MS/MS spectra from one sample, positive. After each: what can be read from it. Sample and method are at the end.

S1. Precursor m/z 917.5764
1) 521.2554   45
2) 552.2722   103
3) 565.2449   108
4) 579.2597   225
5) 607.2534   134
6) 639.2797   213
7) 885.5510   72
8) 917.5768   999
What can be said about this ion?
[M+H]+ of C56H76N4O7; a weak lead is C=Cc1c(C)c2cc3nc(c4c5nc(cc6[nH]c(cc1[nH]2)c(C)c6CC)C(C)=C5C(=O)OC4(OC)C(=O)OC)C(CCC(=O)OCC=C(C)CCCC(C)CCCC(C)CCCC(C)C)C3C or something close to it. This scan alone may not settle the call. Estimated probability 0.60. Observed at 1319 s.
Candidates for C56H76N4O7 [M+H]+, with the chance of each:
- C=Cc1c(C)c2cc3nc(c4c5nc(cc6[nH]c(cc1[nH]2)c(C)c6CC)C(C)=C5C(=O)OC4(OC)C(=O)OC)C(CCC(=O)OCC=C(C)CCCC(C)CCCC(C)CCCC(C)C)C3C: 0.60
- not listed: 0.40
Peaks:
- m/z 552.2722 C35H38NO5+
- m/z 565.2449 C33H33N4O5+
- m/z 579.2597 C34H35N4O5+
- m/z 607.2534 C35H35N4O6+
- m/z 639.2797 C36H39N4O7+
- m/z 885.5510 C55H73N4O6+ (loss of CH4O)
- m/z 917.5768 C56H77N4O7+ (precursor)

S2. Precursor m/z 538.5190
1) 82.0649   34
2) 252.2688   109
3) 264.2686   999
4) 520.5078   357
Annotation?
Tentatively the lipid Cer 34:1;O2 (C34H67NO3, [M+H]+). Estimated probability 0.65. Observed at 1341 s.
Peaks:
- m/z 252.2688 C17H34N+
- m/z 264.2686 C18H34N+
- m/z 520.5078 C34H66NO2+ (loss of H2O)

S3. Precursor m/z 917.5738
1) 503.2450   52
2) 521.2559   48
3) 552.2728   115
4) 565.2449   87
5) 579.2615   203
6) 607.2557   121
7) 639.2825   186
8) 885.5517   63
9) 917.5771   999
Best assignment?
[M+H]+ of C56H76N4O7; a weak lead is C=Cc1c(C)c2cc3nc(c4c5nc(cc6[nH]c(cc1[nH]2)c(C)c6CC)C(C)=C5C(=O)OC4(OC)C(=O)OC)C(CCC(=O)OCC=C(C)CCCC(C)CCCC(C)CCCC(C)C)C3C or something close to it. This scan alone may not settle the call. Estimated probability 0.59. Observed at 1332 s.
Candidates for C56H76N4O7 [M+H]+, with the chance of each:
- C=Cc1c(C)c2cc3nc(c4c5nc(cc6[nH]c(cc1[nH]2)c(C)c6CC)C(C)=C5C(=O)OC4(OC)C(=O)OC)C(CCC(=O)OCC=C(C)CCCC(C)CCCC(C)CCCC(C)C)C3C: 0.59
- not listed: 0.41
Peaks:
- m/z 503.2450 C37H31N2+
- m/z 521.2559 C34H35NO4+•
- m/z 552.2728 C35H38NO5+
- m/z 565.2449 C33H33N4O5+
- m/z 579.2615 C36H37NO6+•
- m/z 607.2557 C35H35N4O6+
- m/z 885.5517 C55H73N4O6+ (loss of CH4O)
- m/z 917.5771 C56H77N4O7+ (precursor)

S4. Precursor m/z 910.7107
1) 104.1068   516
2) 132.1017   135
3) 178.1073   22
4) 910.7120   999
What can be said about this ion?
Best ion formula, uncertain: C56H96NO8+. Observed at 1353 s.
Peaks:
- m/z 104.1068 C5H14NO+
- m/z 132.1017 C6H14NO2+
- m/z 178.1073 C7H16NO4+
- m/z 910.7120 C56H96NO8+ (precursor)

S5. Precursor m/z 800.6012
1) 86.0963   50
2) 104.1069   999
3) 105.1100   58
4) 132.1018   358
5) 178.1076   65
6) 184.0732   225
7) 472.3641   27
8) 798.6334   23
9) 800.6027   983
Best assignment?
Best ion formula, uncertain: C48H82NO8+. Observed at 1328 s.
Peaks:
- m/z 86.0963 C5H12N+
- m/z 104.1069 C5H14NO+
- m/z 132.1018 C6H14NO2+
- m/z 178.1076 C7H16NO4+
- m/z 800.6027 C48H82NO8+ (precursor)

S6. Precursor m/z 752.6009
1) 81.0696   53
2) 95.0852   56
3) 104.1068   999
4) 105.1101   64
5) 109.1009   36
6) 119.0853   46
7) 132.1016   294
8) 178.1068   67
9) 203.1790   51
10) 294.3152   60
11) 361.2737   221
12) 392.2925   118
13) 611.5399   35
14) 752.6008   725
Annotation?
Best ion formula, uncertain: C44H82NO8+. Observed at 1368 s.
Peaks:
- m/z 81.0696 C6H9+
- m/z 95.0852 C7H11+
- m/z 104.1068 C5H14NO+
- m/z 119.0853 C9H11+
- m/z 132.1016 C6H14NO2+
- m/z 178.1068 C7H16NO4+
- m/z 203.1790 C15H23+
- m/z 294.3152 C20H40N+
- m/z 361.2737 C23H37O3+
- m/z 392.2925 C27H38NO+
- m/z 752.6008 C44H82NO8+ (precursor)

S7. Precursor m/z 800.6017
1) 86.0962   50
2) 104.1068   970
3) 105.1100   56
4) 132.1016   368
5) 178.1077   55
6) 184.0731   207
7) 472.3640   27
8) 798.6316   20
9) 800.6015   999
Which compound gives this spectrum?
Best ion formula, uncertain: C48H82NO8+. Observed at 1327 s.
Peaks:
- m/z 86.0962 C5H12N+
- m/z 104.1068 C5H14NO+
- m/z 132.1016 C6H14NO2+
- m/z 178.1077 C7H16NO4+
- m/z 800.6015 C48H82NO8+ (precursor)

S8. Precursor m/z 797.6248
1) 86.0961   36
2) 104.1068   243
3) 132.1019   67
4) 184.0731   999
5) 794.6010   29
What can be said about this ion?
By mass alone: 132.1019 C6H14NO2+, 104.1068 C5H14NO+. Possible markers: 104.1068 (choline). Observed at 1338 s.

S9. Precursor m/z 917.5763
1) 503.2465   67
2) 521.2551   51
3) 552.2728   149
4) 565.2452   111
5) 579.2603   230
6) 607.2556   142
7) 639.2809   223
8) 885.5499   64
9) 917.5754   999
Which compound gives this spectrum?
[M+H]+ of C56H76N4O7; a weak lead is C=Cc1c(C)c2cc3nc(c4c5nc(cc6[nH]c(cc1[nH]2)c(C)c6CC)C(C)=C5C(=O)OC4(OC)C(=O)OC)C(CCC(=O)OCC=C(C)CCCC(C)CCCC(C)CCCC(C)C)C3C or something close to it. This scan alone may not settle the call. Estimated probability 0.58. Observed at 1347 s.
Candidates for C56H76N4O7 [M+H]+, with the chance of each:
- C=Cc1c(C)c2cc3nc(c4c5nc(cc6[nH]c(cc1[nH]2)c(C)c6CC)C(C)=C5C(=O)OC4(OC)C(=O)OC)C(CCC(=O)OCC=C(C)CCCC(C)CCCC(C)CCCC(C)C)C3C: 0.58
- not listed: 0.42
Peaks:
- m/z 552.2728 C35H38NO5+
- m/z 565.2452 C33H33N4O5+
- m/z 579.2603 C34H35N4O5+
- m/z 607.2556 C35H35N4O6+
- m/z 639.2809 C36H39N4O7+
- m/z 885.5499 C55H73N4O6+ (loss of CH4O)
- m/z 917.5754 C56H77N4O7+ (precursor)

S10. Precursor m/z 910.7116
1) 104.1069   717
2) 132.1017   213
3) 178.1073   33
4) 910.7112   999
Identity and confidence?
Best ion formula, uncertain: C56H96NO8+. Observed at 1366 s.
Peaks:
- m/z 104.1069 C5H14NO+
- m/z 132.1017 C6H14NO2+
- m/z 178.1073 C7H16NO4+
- m/z 910.7112 C56H96NO8+ (precursor)

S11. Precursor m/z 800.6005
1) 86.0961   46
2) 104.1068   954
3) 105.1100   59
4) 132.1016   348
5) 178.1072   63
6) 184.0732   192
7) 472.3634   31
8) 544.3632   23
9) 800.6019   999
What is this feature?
Best ion formula, uncertain: C48H82NO8+. Observed at 1325 s.
Peaks:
- m/z 86.0961 C5H12N+
- m/z 104.1068 C5H14NO+
- m/z 132.1016 C6H14NO2+
- m/z 178.1072 C7H16NO4+
- m/z 800.6019 C48H82NO8+ (precursor)

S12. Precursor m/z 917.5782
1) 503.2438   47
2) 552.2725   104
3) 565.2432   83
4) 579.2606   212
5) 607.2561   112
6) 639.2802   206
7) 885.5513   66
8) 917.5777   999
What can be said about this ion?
[M+H]+ of C56H76N4O7; a weak lead is C=Cc1c(C)c2cc3nc(c4c5nc(cc6[nH]c(cc1[nH]2)c(C)c6CC)C(C)=C5C(=O)OC4(OC)C(=O)OC)C(CCC(=O)OCC=C(C)CCCC(C)CCCC(C)CCCC(C)C)C3C or something close to it. This scan alone may not settle the call. Estimated probability 0.55. Observed at 1318 s.
Candidates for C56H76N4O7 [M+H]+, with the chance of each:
- C=Cc1c(C)c2cc3nc(c4c5nc(cc6[nH]c(cc1[nH]2)c(C)c6CC)C(C)=C5C(=O)OC4(OC)C(=O)OC)C(CCC(=O)OCC=C(C)CCCC(C)CCCC(C)CCCC(C)C)C3C: 0.55
- not listed: 0.45
Peaks:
- m/z 552.2725 C35H38NO5+
- m/z 565.2432 C33H33N4O5+
- m/z 579.2606 C34H35N4O5+
- m/z 607.2561 C37H37NO7+•
- m/z 639.2802 C36H39N4O7+
- m/z 885.5513 C55H73N4O6+ (loss of CH4O)
- m/z 917.5777 C56H77N4O7+ (precursor)

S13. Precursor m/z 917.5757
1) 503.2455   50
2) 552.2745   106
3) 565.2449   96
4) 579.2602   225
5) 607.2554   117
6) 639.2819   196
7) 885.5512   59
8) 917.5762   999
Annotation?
[M+H]+ of C56H76N4O7; a weak lead is C=Cc1c(C)c2cc3nc(c4c5nc(cc6[nH]c(cc1[nH]2)c(C)c6CC)C(C)=C5C(=O)OC4(OC)C(=O)OC)C(CCC(=O)OCC=C(C)CCCC(C)CCCC(C)CCCC(C)C)C3C or something close to it. This scan alone may not settle the call. Estimated probability 0.60. Observed at 1316 s.
Candidates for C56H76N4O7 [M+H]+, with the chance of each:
- C=Cc1c(C)c2cc3nc(c4c5nc(cc6[nH]c(cc1[nH]2)c(C)c6CC)C(C)=C5C(=O)OC4(OC)C(=O)OC)C(CCC(=O)OCC=C(C)CCCC(C)CCCC(C)CCCC(C)C)C3C: 0.60
- not listed: 0.40
Peaks:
- m/z 503.2455 C37H31N2+
- m/z 552.2745 C35H38NO5+
- m/z 565.2449 C33H33N4O5+
- m/z 579.2602 C34H35N4O5+
- m/z 607.2554 C35H35N4O6+
- m/z 639.2819 C36H39N4O7+
- m/z 885.5512 C55H73N4O6+ (loss of CH4O)
- m/z 917.5762 C56H77N4O7+ (precursor)

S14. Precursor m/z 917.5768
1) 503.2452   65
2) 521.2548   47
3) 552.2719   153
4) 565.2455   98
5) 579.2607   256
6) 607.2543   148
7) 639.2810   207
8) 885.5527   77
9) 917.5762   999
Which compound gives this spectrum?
[M+H]+ of C56H76N4O7; a weak lead is C=Cc1c(C)c2cc3nc(c4c5nc(cc6[nH]c(cc1[nH]2)c(C)c6CC)C(C)=C5C(=O)OC4(OC)C(=O)OC)C(CCC(=O)OCC=C(C)CCCC(C)CCCC(C)CCCC(C)C)C3C or something close to it. This scan alone may not settle the call. Estimated probability 0.59. Observed at 1348 s.
Candidates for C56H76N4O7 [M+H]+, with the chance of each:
- C=Cc1c(C)c2cc3nc(c4c5nc(cc6[nH]c(cc1[nH]2)c(C)c6CC)C(C)=C5C(=O)OC4(OC)C(=O)OC)C(CCC(=O)OCC=C(C)CCCC(C)CCCC(C)CCCC(C)C)C3C: 0.59
- not listed: 0.41
Peaks:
- m/z 503.2452 C37H31N2+
- m/z 552.2719 C35H38NO5+
- m/z 565.2455 C35H35NO6+•
- m/z 579.2607 C34H35N4O5+
- m/z 607.2543 C35H35N4O6+
- m/z 639.2810 C36H39N4O7+
- m/z 885.5527 C55H73N4O6+ (loss of CH4O)
- m/z 917.5762 C56H77N4O7+ (precursor)

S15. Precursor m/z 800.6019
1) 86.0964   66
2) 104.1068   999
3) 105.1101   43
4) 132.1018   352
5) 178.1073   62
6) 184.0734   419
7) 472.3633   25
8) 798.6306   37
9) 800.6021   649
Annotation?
By mass alone: 132.1018 C6H14NO2+, 104.1068 C5H14NO+, 86.0964 C5H12N+. Possible markers: 104.1068 (choline). Observed at 1340 s.

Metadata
Sample origin: Orbicella faveolata
MS platform: impact II
Preparation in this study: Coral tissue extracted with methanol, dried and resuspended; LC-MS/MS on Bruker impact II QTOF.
This injection: setting: Looe; time: Fall; material: coral tissue extract; health: healthy (SCTLD absent)
Data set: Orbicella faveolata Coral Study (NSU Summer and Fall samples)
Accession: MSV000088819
